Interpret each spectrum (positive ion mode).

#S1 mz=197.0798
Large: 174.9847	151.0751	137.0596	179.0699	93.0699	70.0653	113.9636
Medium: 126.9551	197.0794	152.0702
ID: Neutral losses: H2O to 179.0699, CH2O2 to 151.0751, C2H4O2 to 137.0596. Fragments with one fitting formula: 93.0699 C7H9+. Retention time: 0.8 min.

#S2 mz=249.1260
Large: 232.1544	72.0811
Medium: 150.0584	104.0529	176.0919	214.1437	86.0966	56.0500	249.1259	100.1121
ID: C10H21N2O3S+; most likely C10H20N2O3S as [M+H]+. No structure assigned. Class: Carboxylic acids and derivatives. Retention time: 0.6 min.
Peak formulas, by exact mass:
56.0500 C3H6N+
72.0811 C4H10N+
86.0966 C5H12N+
100.1121 C6H14N+
104.0529 C4H10NS+
150.0584 C5H12NO2S+ loss of C5H9NO
249.1259 C10H21N2O3S+ (precursor)
Possible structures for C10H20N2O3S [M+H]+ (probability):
0.19 CSCCC(NC(=O)C(N)C(C)C)C(=O)O
0.81 not listed

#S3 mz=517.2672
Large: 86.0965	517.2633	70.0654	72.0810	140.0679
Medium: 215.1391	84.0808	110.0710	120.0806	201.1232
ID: Fragments with one fitting formula: 120.0806 C8H10N+, 86.0965 C5H12N+, 84.0808 C5H10N+, 72.0810 C4H10N+, 70.0654 C4H8N+. Commonly read as 120.0806 (phenylalanine immonium), 86.0965 (leucine or isoleucine immonium), 84.0808 (lysine or pipecolate immonium), though other structures fit. Retention time: 2.6 min.

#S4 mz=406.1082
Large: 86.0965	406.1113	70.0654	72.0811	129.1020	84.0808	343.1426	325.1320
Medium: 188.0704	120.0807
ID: Fragments with one fitting formula: 120.0807 C8H10N+, 86.0965 C5H12N+, 84.0808 C5H10N+, 72.0811 C4H10N+, 70.0654 C4H8N+. Commonly read as 120.0807 (phenylalanine immonium), 86.0965 (leucine or isoleucine immonium), 84.0808 (lysine or pipecolate immonium), though other structures fit. Retention time: 1.9 min.

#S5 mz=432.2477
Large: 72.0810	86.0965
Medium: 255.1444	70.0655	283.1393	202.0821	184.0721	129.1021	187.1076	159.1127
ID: C18H34N5O7+; most likely C18H33N5O7 as [M+H]+. No structure assigned. Retention time: 1.8 min.
Peak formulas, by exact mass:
70.0655 C4H8N+
72.0810 C4H10N+
86.0965 C5H12N+
129.1021 C6H13N2O+
159.1127 C7H15N2O2+
184.0721 C7H10N3O3+
187.1076 C8H15N2O3+
202.0821 C7H12N3O4+
283.1393 C12H19N4O4+

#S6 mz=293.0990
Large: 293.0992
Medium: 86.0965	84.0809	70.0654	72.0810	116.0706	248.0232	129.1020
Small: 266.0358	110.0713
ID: Fragments with one fitting formula: 116.0706 C5H10NO2+, 86.0965 C5H12N+, 84.0809 C5H10N+, 72.0810 C4H10N+, 70.0654 C4H8N+. Commonly read as 86.0965 (leucine or isoleucine immonium), 84.0809 (lysine or pipecolate immonium), 70.0654 (proline immonium), though other structures fit. Retention time: 2.1 min.

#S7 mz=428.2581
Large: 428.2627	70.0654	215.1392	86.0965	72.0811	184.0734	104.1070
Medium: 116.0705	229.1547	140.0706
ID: Fragments with one fitting formula: 116.0705 C5H10NO2+, 104.1070 C5H14NO+, 86.0965 C5H12N+, 72.0811 C4H10N+, 70.0654 C4H8N+. Commonly read as 104.1070 (choline), 70.0654 (proline immonium), though other structures fit. Retention time: 2.2 min.

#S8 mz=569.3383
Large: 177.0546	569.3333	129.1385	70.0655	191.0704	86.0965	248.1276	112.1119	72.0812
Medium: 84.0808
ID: Fragments with one fitting formula: 129.1385 C7H17N2+, 112.1119 C7H14N+, 86.0965 C5H12N+, 84.0808 C5H10N+, 72.0812 C4H10N+, 70.0655 C4H8N+. Commonly read as 86.0965 (leucine or isoleucine immonium), 84.0808 (lysine or pipecolate immonium), 70.0655 (proline immonium), though other structures fit. Retention time: 2.2 min.

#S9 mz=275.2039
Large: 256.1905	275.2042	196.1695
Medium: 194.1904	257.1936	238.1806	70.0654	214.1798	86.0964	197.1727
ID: Fragments with one fitting formula: 70.0654 C4H8N+. Commonly read as 70.0654 (proline immonium), though other structures fit. Retention time: 1.3 min.

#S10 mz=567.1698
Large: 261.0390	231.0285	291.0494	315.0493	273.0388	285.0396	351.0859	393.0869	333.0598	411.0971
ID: Unknown. Retention time: 2.0 min.

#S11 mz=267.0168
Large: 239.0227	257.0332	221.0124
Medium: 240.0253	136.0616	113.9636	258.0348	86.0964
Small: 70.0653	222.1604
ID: Neutral losses: CO to 239.0227, CH2O2 to 221.0124. Retention time: 1.3 min.

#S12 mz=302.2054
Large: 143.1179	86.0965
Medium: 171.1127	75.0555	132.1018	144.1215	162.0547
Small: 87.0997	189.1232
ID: Tentatively Gly-Leu-Ile, CCC(C)C(NC(=O)C(CC(C)C)NC(=O)CN)C(=O)O or a related isomer (C14H27N3O4, [M+H]+). Retention time: 2.2 min.
Peak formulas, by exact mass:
75.0555 C2H7N2O+
86.0965 C5H12N+
132.1018 C6H14NO2+
143.1179 C7H15N2O+
162.0547 C9H8NO2+
171.1127 C8H15N2O2+
Possible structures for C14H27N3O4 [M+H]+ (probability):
0.17 Gly-Ile-Ile, CCC(C)C(NC(=O)C(NC(=O)CN)C(C)CC)C(=O)O
0.05 Gly-Leu-Ile, CCC(C)C(NC(=O)C(CC(C)C)NC(=O)CN)C(=O)O
0.04 Gly-Ile-Leu, CCC(C)C(NC(=O)CN)C(=O)NC(CC(C)C)C(=O)O
0.74 not listed

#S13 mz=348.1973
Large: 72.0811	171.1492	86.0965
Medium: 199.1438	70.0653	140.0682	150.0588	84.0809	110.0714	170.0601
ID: Tentatively Val-Val-Met, CSCCC(NC(=O)C(NC(=O)C(N)C(C)C)C(C)C)C(=O)O or a related isomer (C15H29N3O4S, [M+H]+). Retention time: 1.6 min.
Peak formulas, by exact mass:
70.0653 C4H8N+
72.0811 C4H10N+
84.0809 C5H10N+
86.0965 C5H12N+
110.0714 C5H8N3+
150.0588 C5H12NO2S+
171.1492 C9H19N2O+
199.1438 C10H19N2O2+
Possible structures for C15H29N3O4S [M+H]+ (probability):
0.54 Val-Val-Met, CSCCC(NC(=O)C(NC(=O)C(N)C(C)C)C(C)C)C(=O)O
0.46 not listed

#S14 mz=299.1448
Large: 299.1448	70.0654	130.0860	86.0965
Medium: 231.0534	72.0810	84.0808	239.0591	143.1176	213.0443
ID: Fragments with one fitting formula: 86.0965 C5H12N+, 84.0808 C5H10N+, 72.0810 C4H10N+, 70.0654 C4H8N+. Commonly read as 86.0965 (leucine or isoleucine immonium), 84.0808 (lysine or pipecolate immonium), 70.0654 (proline immonium), though other structures fit. Ranked ion formulas (unconfirmed): C10H23N2O8+, score 0.19. Retention time: 2.3 min.

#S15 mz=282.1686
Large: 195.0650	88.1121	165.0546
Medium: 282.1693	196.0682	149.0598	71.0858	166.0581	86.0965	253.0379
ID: C15H24NO4+; most likely C15H23NO4 as [M+H]+. No structure assigned. Retention time: 2.3 min.
Peak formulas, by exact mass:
71.0858 C5H11+
86.0965 C5H12N+
88.1121 C5H14N+
149.0598 C9H9O2+
165.0546 C9H9O3+
195.0650 C10H11O4+ loss of C5H13N
282.1693 C15H24NO4+ (precursor)

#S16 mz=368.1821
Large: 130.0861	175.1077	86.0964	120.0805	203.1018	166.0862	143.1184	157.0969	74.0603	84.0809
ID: Tentatively Thr-Thr-Phe, CC(O)C(N)C(=O)NC(C(=O)NC(Cc1ccccc1)C(=O)O)C(C)O or a related isomer (C17H25N3O6, [M+H]+). Retention time: 1.6 min.
Peak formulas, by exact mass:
74.0603 C3H8NO+
84.0809 C5H10N+
86.0964 C5H12N+
120.0805 C8H10N+
130.0861 C6H12NO2+
143.1184 C7H15N2O+
157.0969 C7H13N2O2+
166.0862 C9H12NO2+
175.1077 C7H15N2O3+
203.1018 C8H15N2O4+
Possible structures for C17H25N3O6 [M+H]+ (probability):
0.67 Thr-Thr-Phe, CC(O)C(N)C(=O)NC(C(=O)NC(Cc1ccccc1)C(=O)O)C(C)O
0.33 not listed

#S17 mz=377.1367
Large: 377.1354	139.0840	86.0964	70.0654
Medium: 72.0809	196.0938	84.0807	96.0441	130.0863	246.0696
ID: Ion formula probably C18H22ClN4O3+. Retention time: 0.7 min.
Peak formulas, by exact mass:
70.0654 C4H8N+
72.0809 C4H10N+
84.0807 C5H10N+
86.0964 C5H12N+
96.0441 C5H6NO+
130.0863 C6H12NO2+
377.1354 C18H22ClN4O3+ (precursor)

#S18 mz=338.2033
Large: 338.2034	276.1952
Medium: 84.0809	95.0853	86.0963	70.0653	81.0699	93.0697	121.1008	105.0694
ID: Fragments with one fitting formula: 121.1008 C9H13+, 105.0694 C8H9+, 95.0853 C7H11+, 93.0697 C7H9+, 86.0963 C5H12N+, 84.0809 C5H10N+, 81.0699 C6H9+, 70.0653 C4H8N+. Commonly read as 86.0963 (leucine or isoleucine immonium), 84.0809 (lysine or pipecolate immonium), 70.0653 (proline immonium), though other structures fit. Retention time: 2.7 min.

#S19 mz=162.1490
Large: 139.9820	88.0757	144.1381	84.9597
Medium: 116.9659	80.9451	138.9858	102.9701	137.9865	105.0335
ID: C8H20NO2+; most likely C8H19NO2 as [M+H]+. No structure assigned. Some main peaks are unassigned, so the spectrum may be mixed. Retention time: 0.8 min.

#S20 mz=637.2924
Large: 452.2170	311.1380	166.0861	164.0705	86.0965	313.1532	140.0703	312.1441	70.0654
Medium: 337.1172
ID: Fragments with one fitting formula: 86.0965 C5H12N+, 70.0654 C4H8N+. Commonly read as 86.0965 (leucine or isoleucine immonium), 70.0654 (proline immonium), though other structures fit. Retention time: 2.6 min.

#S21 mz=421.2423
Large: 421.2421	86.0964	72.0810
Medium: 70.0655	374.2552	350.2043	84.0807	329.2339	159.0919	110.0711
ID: C19H34N4NaO5+; most likely C19H34N4O5 as [M+Na]+. No structure assigned. Class: Polypeptides. Another ion of the same compound would help confirm this. Retention time: 1.6 min.
Peak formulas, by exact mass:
70.0655 C4H8N+
72.0810 C4H10N+
84.0807 C5H10N+
86.0964 C5H12N+
110.0711 C5H8N3+
159.0919 C10H11N2+
350.2043 C16H29N3NaO4+ loss of C3H5NO
421.2421 C19H34N4NaO5+ (precursor)

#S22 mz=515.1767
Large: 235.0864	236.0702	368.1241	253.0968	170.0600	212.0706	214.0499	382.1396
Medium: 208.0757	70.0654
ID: Fragments with one fitting formula: 70.0654 C4H8N+. Commonly read as 70.0654 (proline immonium), though other structures fit. Ranked ion formulas (unconfirmed): C24H27N4O9+, score 0.19. Retention time: 2.1 min.

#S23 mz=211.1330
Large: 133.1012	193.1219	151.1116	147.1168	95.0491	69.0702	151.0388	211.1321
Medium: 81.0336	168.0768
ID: Neutral losses: H2O to 193.1219, C2H4O2 to 151.1116, CH2O2 + H2O to 147.1168. Fragments with one fitting formula: 147.1168 C11H15+, 133.1012 C10H13+, 69.0702 C5H9+. Retention time: 1.9 min.

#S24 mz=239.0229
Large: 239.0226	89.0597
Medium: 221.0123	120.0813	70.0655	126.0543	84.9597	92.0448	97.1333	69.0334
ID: Neutral losses: H2O to 221.0123. Fragments with one fitting formula: 89.0597 C4H9O2+. Commonly read as 89.0597 (polyethylene glycol unit), though other structures fit. Retention time: 1.3 min.

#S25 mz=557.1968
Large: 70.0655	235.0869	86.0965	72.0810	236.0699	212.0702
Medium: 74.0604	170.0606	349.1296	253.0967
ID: Fragments with one fitting formula: 86.0965 C5H12N+, 74.0604 C3H8NO+, 72.0810 C4H10N+, 70.0655 C4H8N+. Commonly read as 86.0965 (leucine or isoleucine immonium), 70.0655 (proline immonium), though other structures fit. Ranked ion formulas (unconfirmed): C24H33N2O13+, score 0.12. Retention time: 2.2 min.

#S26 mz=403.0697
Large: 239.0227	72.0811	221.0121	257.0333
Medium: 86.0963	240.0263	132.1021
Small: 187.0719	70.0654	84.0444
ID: Fragments with one fitting formula: 86.0963 C5H12N+, 72.0811 C4H10N+. Commonly read as 86.0963 (leucine or isoleucine immonium), though other structures fit. Ranked ion formulas (unconfirmed): C17H15N4O6S+, score 0.26. Retention time: 1.3 min.

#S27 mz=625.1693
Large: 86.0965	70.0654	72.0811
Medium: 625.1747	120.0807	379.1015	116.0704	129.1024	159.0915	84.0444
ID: Fragments with one fitting formula: 159.0915 C10H11N2+, 120.0807 C8H10N+, 116.0704 C5H10NO2+, 86.0965 C5H12N+, 84.0444 C4H6NO+, 72.0811 C4H10N+, 70.0654 C4H8N+. Commonly read as 120.0807 (phenylalanine immonium), 86.0965 (leucine or isoleucine immonium), 70.0654 (proline immonium), though other structures fit. Ranked ion formulas (unconfirmed): C23H33N2O18+, score 0.13. Retention time: 2.5 min.

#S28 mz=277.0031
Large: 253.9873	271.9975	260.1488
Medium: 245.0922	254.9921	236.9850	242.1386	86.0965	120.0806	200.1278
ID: Not annotated. Retention time: 1.3 min.

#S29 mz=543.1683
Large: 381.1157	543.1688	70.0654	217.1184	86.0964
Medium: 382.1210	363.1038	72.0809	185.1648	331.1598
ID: Neutral losses: C6H10O5 to 381.1157, C6H12O6 to 363.1038. Fragments with one fitting formula: 86.0964 C5H12N+, 72.0809 C4H10N+, 70.0654 C4H8N+. Commonly read as 86.0964 (leucine or isoleucine immonium), 70.0654 (proline immonium), though other structures fit. Retention time: 1.6 min.

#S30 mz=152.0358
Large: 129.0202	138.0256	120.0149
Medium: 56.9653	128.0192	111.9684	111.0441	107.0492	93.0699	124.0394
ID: No confident match or formula. Retention time: 1.3 min.

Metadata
Source: Mus musculus
Instrument: Q Exactive
Strain: C57BL/6N
Method: C18 UHPLC, Q Exactive, positive mode
Material: feces
Study: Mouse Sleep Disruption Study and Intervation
